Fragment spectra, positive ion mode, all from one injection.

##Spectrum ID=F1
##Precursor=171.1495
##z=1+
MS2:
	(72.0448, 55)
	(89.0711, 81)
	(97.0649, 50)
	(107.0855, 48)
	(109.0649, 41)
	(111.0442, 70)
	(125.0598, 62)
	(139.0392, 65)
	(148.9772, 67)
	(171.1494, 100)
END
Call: Best ion formula, uncertain: C9H19N2O+. Eluted at 62 s.

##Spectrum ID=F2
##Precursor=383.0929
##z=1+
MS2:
	(85.0285, 2) C4H5O2+
	(127.0388, 2) C6H7O3+
	(140.0677, 6)
	(181.0831, 9) C8H14NaO3+
	(183.0986, 2) C8H16NaO3+
	(185.0423, 23) C6H10NaO5+
	(221.0432, 15) C9H10NaO5+
	(223.0944, 3) C10H16NaO4+
	(225.1101, 30)
	(383.0940, 100) C15H20NaO10+ (precursor)
END
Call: Composition C15H20NaO10+; not identified further. (p = 0.98). Eluted at 62 s.

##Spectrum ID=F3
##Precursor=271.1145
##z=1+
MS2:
	(81.0701, 4) C6H9+
	(84.9598, 5)
	(87.0443, 6) C4H7O2+
	(89.0600, 8) C4H9O2+
	(95.0857, 5) C7H11+
	(103.0391, 9) C4H7O3+
	(109.1013, 4) C8H13+
	(114.0915, 26)
	(133.0858, 8) C6H13O3+
	(271.1152, 100) C11H20NaO6+ (precursor)
END
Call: Best ion formula, uncertain: C11H20NaO6+. (p = 0.77). Eluted at 62 s.

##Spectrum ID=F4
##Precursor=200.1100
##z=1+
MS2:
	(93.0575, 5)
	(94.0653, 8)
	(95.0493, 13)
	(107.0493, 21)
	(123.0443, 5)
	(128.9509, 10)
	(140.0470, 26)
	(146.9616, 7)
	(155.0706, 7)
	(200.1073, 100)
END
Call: C13H14NO+; most likely C13H13NO as [M+H]+. No structure assigned. Eluted at 64 s.

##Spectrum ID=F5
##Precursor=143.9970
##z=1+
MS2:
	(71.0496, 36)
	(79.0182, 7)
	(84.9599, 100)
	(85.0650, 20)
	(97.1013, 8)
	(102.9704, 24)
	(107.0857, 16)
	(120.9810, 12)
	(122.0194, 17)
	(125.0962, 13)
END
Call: Probably not a sample metabolite as such: calcium adduct ion, CaC3H6NO3+. (p = 0.54). Eluted at 65 s.

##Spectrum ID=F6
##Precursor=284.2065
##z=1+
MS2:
	(89.0599, 91) C4H9O2+
	(133.0861, 76) C6H13O3+
	(177.1128, 12)
	(197.0486, 10)
	(215.0593, 35)
	(233.0702, 10)
	(239.1493, 100) C10H23O6+ (C2H7N lost)
	(243.0533, 14)
	(261.0641, 7)
	(267.1563, 13)
END
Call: C12H30NO6+; most likely C12H26O6 as [M+NH4]+. No structure assigned. Likely class: Organooxygen compounds. (p = 0.86). Eluted at 66 s.
Candidates for C12H26O6 [M+NH4]+, with the chance of each: 0.30 3,6,9,12,15-Pentaoxaheptadecan-1-ol, CCOCCOCCOCCOCCOCCO; 0.70 none of these

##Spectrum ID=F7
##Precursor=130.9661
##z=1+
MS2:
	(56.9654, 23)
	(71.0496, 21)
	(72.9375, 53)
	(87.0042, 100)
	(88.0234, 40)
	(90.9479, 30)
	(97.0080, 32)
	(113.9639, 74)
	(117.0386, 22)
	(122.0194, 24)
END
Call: Probably not a sample metabolite as such: iron adduct ion, FeC2H5NO2+. (p = 0.97). Eluted at 67 s.

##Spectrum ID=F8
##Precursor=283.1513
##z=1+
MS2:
	(89.0599, 36) C4H9O2+
	(99.0441, 3) C5H7O2+
	(133.0861, 16) C6H13O3+
	(177.1121, 3) C8H17O4+
	(197.0484, 2)
	(215.0593, 7)
	(225.1104, 3) C10H18NaO4+ (C3H6O lost)
	(243.0543, 4)
	(265.1428, 3)
	(283.1517, 100) C13H24NaO5+ (precursor)
END
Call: Best ion formula, uncertain: C13H24NaO5+. (p = 0.63). Eluted at 69 s.

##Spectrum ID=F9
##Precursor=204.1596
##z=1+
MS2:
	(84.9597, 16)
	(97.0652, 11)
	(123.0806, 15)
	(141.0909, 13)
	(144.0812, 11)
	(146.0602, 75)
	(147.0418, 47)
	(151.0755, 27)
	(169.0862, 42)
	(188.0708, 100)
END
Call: Best ion formula, uncertain: C10H22NO3+. A better scan would help confirm this. Much of the strong signal is not assigned to this ion. Eluted at 70 s.

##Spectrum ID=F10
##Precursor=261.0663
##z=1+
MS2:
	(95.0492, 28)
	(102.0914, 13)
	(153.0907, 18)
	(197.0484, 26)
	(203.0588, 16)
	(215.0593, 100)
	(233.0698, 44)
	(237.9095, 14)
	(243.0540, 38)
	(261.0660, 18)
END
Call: Likely metal adduct ion. (p = 0.63). Eluted at 71 s.

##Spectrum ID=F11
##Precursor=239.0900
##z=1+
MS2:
	(89.0598, 100) C4H9O2+
	(95.0493, 17) C6H7O+
	(95.0856, 14) C7H11+
	(109.0650, 15) C7H9O+
	(111.0807, 16) C7H11O+
	(133.0862, 36) C6H13O3+
	(193.0858, 14)
	(215.0599, 19)
	(221.0803, 17)
	(239.0896, 69) C10H16NaO5+ (precursor)
END
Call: C10H16NaO5+; most likely C10H16O5 as [M+Na]+. No structure assigned. (p = 0.87). Eluted at 72 s.

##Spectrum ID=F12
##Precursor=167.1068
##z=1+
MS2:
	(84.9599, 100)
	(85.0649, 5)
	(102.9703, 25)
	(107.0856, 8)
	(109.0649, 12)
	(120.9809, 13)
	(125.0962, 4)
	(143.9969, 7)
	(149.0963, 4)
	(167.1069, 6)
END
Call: C10H15O2+; most likely C10H14O2 as [M+H]+. No structure assigned. Much of the strong signal is not assigned to this ion. Eluted at 73 s.

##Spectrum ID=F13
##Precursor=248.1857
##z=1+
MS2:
	(85.0650, 68) C5H9O+
	(109.0648, 25) C7H9O+
	(121.1012, 23)
	(125.0963, 33)
	(149.0960, 30) C10H13O+ (C2H13NO3 lost)
	(153.0912, 37) C9H13O2+ (C3H13NO2 lost)
	(167.1068, 100) C10H15O2+ (C2H11NO2 lost)
	(185.1173, 46) C10H17O3+ (C2H9NO lost)
	(195.1015, 48)
	(213.1128, 35)
END
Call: C12H26NO4+; most likely C12H22O4 as [M+NH4]+. No structure assigned. (p = 0.81). Eluted at 73 s.

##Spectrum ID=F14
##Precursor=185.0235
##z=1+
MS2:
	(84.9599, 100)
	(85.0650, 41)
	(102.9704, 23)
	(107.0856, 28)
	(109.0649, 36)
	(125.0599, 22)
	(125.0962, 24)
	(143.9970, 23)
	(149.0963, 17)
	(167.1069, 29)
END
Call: Probably not a sample metabolite as such: calcium adduct ion, CaC6H8N3Na+. A better scan would help confirm this. (p = 0.72). Eluted at 73 s.

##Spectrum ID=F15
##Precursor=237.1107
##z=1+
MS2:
	(87.0442, 41) C4H7O2+
	(93.0704, 8) C7H9+
	(95.0492, 24) C6H7O+
	(109.0649, 9) C7H9O+
	(149.0961, 8) C10H13O+ (CH5NaO3 lost)
	(172.9524, 18)
	(213.9227, 23)
	(215.0594, 26)
	(219.1012, 17)
	(237.1099, 100) C11H18NaO4+ (precursor)
END
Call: Best ion formula, uncertain: C11H18NaO4+. Another ion of the same compound would help confirm this. (p = 0.77). Eluted at 74 s.

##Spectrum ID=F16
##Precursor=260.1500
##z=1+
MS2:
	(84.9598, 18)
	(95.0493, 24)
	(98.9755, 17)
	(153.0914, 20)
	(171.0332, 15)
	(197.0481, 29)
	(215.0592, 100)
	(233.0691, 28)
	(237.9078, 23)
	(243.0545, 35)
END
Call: Best ion formula, uncertain: C12H22NO5+. A better scan would help confirm this. Much of the strong signal is not assigned to this ion. Eluted at 74 s.

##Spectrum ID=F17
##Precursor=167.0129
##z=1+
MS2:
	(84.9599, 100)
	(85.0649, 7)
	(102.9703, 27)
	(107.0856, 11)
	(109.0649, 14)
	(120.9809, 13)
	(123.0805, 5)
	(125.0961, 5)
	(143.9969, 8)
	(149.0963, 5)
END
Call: Likely inorganic or metal-containing ion. (p = 0.80). Eluted at 75 s.

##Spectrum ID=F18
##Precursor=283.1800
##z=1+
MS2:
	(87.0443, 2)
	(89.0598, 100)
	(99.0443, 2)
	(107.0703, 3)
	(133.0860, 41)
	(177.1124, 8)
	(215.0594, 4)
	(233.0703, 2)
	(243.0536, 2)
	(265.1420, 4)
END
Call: Fragments with one fitting formula: 133.0860 C6H13O3+, 89.0598 C4H9O2+. Commonly read as 133.0860 (polyethylene glycol unit), 89.0598 (polyethylene glycol unit), though other structures fit. No formula scored well. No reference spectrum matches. Eluted at 76 s.

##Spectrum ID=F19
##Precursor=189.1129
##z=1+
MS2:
	(81.0701, 20) C6H9+
	(83.0858, 20) C6H11+
	(93.0699, 23) C7H9+ (C2H8O4 lost)
	(97.1014, 41) C7H13+ (C2H4O4 lost)
	(107.0856, 18) C8H11+ (CH6O4 lost)
	(125.0961, 35)
	(127.0755, 22) C7H11O2+ (C2H6O2 lost)
	(137.0599, 96) C8H9O2+ (CH8O2 lost)
	(155.0704, 37) C8H11O3+ (CH6O lost)
	(173.0811, 100) C8H13O4+ (CH4 lost)
END
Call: C9H17O4+; most likely C9H16O4 as [M+H]+. No structure assigned. (p = 0.81). Eluted at 76 s.

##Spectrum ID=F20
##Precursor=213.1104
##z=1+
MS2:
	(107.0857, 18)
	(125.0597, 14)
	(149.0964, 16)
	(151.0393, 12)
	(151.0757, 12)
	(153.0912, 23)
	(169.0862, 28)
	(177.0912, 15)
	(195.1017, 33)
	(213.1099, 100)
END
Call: Best ion formula, uncertain: C9H18NaO4+. The call may need more than this one scan. Eluted at 77 s.

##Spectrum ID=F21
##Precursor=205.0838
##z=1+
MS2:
	(81.0701, 7) C6H9+
	(84.9597, 7)
	(123.0808, 9)
	(141.0911, 8) C8H13O2+ (C2HNaO lost)
	(147.0418, 100) C7H8NaO2+ (C3H6O lost)
	(151.0752, 16) C9H11O2+ (CH3NaO lost)
	(163.9402, 9)
	(169.0862, 26) C9H13O3+ (CHNa lost)
	(181.9509, 8)
	(205.0838, 95) C10H14NaO3+ (precursor)
END
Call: Best ion formula, uncertain: C10H14NaO3+. (p = 0.78). Eluted at 77 s.

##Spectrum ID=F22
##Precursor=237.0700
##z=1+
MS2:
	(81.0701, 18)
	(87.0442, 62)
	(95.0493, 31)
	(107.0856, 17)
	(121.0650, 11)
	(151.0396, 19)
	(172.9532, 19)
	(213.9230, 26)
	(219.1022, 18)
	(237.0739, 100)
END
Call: Fragments with one fitting formula: 121.0650 C8H9O+, 107.0856 C8H11+, 95.0493 C6H7O+, 81.0701 C6H9+. No formula scored well. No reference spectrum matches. Eluted at 78 s.

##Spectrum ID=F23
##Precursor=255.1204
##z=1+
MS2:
	(84.9599, 16)
	(87.0442, 9) C4H7O2+
	(151.0389, 10)
	(176.9382, 8)
	(204.9331, 11)
	(213.9228, 9)
	(232.9286, 21)
	(237.1111, 13) C11H18NaO4+ (H2O lost)
	(250.9389, 14)
	(255.1205, 100) C11H20NaO5+ (precursor)
END
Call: Best ion formula, uncertain: C11H20NaO5+. (p = 0.56). Eluted at 78 s.

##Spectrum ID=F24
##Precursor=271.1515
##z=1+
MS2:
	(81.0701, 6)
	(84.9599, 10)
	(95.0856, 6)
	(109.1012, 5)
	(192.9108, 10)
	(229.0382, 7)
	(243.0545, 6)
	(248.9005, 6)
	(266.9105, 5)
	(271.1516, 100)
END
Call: Best ion formula, uncertain: C12H24NaO5+. Eluted at 79 s.

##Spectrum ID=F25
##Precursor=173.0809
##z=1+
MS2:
	(81.0702, 49) C6H9+ (C2H4O4 lost)
	(97.0650, 37) C6H9O+ (C2H4O3 lost)
	(109.0650, 77) C7H9O+ (CH2O2 + H2O lost)
	(111.0443, 30) C6H7O2+ (C2H6O2 lost)
	(122.0193, 29)
	(127.0755, 35) C7H11O2+ (CH2O2 lost)
	(137.0599, 100) C8H9O2+ (2 H2O lost)
	(150.0144, 50)
	(155.0705, 21) C8H11O3+ (H2O lost)
	(155.1068, 34)
END
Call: C8H13O4+; most likely C8H12O4 as [M+H]+. No structure assigned. (p = 0.78). Eluted at 80 s.

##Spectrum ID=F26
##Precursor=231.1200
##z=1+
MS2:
	(107.0858, 17) C8H11+
	(109.0649, 15) C7H9O+
	(111.0803, 18) C7H11O+
	(125.0961, 16)
	(135.0806, 17) C9H11O+ (H9NaO4 lost)
	(153.0910, 18) C9H13O2+ (H7NaO3 lost)
	(167.1070, 17)
	(195.1013, 17)
	(213.0439, 17)
	(231.1201, 100) C9H20NaO5+ (precursor)
END
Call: Tentatively COCCOCCOCCOCCO or a related isomer (C9H20O5, [M+Na]+). Another ion of the same compound would help confirm this. (p = 0.51). Eluted at 82 s.

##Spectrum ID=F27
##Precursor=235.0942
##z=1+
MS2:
	(56.9653, 23)
	(84.9598, 33)
	(95.0492, 12) C6H7O+
	(111.0805, 38) C7H11O+
	(153.0911, 24) C9H13O2+ (C2H3NaO2 lost)
	(181.0859, 12) C10H13O3+ (CH3NaO lost)
	(195.0329, 12)
	(213.0441, 28)
	(217.0453, 22)
	(235.0936, 100) C11H16NaO4+ (precursor)
END
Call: C11H16NaO4+; most likely C11H16O4 as [M+Na]+. No structure assigned. A better scan would help confirm this. (p = 0.87). Eluted at 83 s.

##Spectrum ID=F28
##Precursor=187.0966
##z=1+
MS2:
	(81.0701, 27) C6H9+
	(95.0857, 42) C7H11+ (C2H4O4 lost)
	(99.0806, 13) C6H11O+ (C3H4O3 lost)
	(123.0805, 100)
	(127.0391, 38) C6H7O3+ (C3H8O lost)
	(141.0548, 14) C7H9O3+ (C2H6O lost)
	(141.0910, 21) C8H13O2+ (CH2O2 lost)
	(151.0755, 35) C9H11O2+ (2 H2O lost)
	(155.0341, 70)
	(169.0862, 22) C9H13O3+ (H2O lost)
END
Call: C9H15O4+; most likely C9H14O4 as [M+H]+. No structure assigned. (p = 0.88). Eluted at 84 s.

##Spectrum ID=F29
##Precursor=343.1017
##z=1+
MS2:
	(81.0337, 7) C5H5O+
	(85.0286, 5) C4H5O2+
	(97.0285, 4) C5H5O2+
	(133.0855, 4) C6H13O3+
	(140.0468, 5)
	(140.0686, 12)
	(155.0704, 5) C8H11O3+
	(181.0498, 100) C9H9O4+
	(182.0528, 2)
	(325.0923, 6) C15H17O8+ (H2O lost)
END
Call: Tentatively COc1cc(C(=O)OCC2OC(O)C(O)C(O)C2O)cc(OC)c1O or a related isomer (C15H20O10, [M+H-H2O]+). Likely class: Tannins. (p = 0.58). Eluted at 84 s.
Candidates for C15H20O10 [M+H-H2O]+, with the chance of each: 0.58 COc1cc(C(=O)OCC2OC(O)C(O)C(O)C2O)cc(OC)c1O; 0.05 Benzoic acid + 1O, 2MeO, O-Hex, COc1cc(C(=O)OC2OC(CO)C(O)C(O)C2O)cc(OC)c1O; 0.37 none of these

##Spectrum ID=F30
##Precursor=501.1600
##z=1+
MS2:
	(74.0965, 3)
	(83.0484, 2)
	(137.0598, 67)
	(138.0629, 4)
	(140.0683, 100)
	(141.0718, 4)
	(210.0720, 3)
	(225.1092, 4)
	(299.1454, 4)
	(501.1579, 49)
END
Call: Best ion formula, uncertain: C20H30NaO13+. A better scan would help confirm this. Eluted at 85 s.

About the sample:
Organism or sample type: Homo sapiens
Acquired on: Q Exactive
Run details: method: C18 positive ESI, Q Exactive; extract: ethanol-water (9:1); clinical group: healthy; material: arm skin
Dataset: Amerindians UrbanizationGradient
Accession: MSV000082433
